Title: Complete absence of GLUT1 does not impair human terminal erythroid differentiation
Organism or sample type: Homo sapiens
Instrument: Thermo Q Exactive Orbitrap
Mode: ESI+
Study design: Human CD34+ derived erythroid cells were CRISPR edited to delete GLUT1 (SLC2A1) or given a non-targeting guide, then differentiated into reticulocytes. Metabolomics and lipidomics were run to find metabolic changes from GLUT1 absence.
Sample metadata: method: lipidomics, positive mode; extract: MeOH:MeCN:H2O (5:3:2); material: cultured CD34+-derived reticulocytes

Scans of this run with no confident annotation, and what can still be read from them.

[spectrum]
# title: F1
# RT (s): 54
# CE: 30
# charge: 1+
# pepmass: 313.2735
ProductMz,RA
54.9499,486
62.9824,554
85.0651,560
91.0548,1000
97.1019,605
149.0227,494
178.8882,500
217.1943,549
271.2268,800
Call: A weak lead: FA 18:1;O methyl ester, C19H36O3, [M+H]+. The spectrum may be mixed.
Peak assignments: 85.0651 = C5H9O+; 91.0548 = C7H7+; 97.1019 = C7H13+; 271.2268 = C16H31O3+

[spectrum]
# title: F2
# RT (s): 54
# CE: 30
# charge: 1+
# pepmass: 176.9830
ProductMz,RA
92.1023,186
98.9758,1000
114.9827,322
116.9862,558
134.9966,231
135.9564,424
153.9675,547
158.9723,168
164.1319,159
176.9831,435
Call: Reads as inorganic or metal-containing ion. The spectrum may be mixed.

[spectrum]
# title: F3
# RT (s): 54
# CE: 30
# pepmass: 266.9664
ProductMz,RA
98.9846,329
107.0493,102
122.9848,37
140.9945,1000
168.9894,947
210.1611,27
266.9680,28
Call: Tentatively 1,3-Bisphosphoglyceric acid, O=C(OP(=O)(O)O)C(O)COP(=O)(O)O (C3H8O10P2, [M+H]+).
Peak assignments: 98.9846 = H4O4P+; 140.9945 = C2H6O5P+; 168.9894 = C3H6O6P+; 266.9680 = C3H9O10P2+ (precursor)
Structure candidates for C3H8O10P2 [M+H]+, most likely first: 1,3-Bisphosphoglyceric acid, O=C(OP(=O)(O)O)C(O)COP(=O)(O)O (0.52); 2,3-Bisphosphoglyceric acid, O=C(O)C(COP(=O)(O)O)OP(=O)(O)O (0.22); phosphono 3-hydroxy-2-phosphonooxypropanoate, O=C(OP(=O)(O)O)C(CO)OP(=O)(O)O (0.07); none of these (0.19)
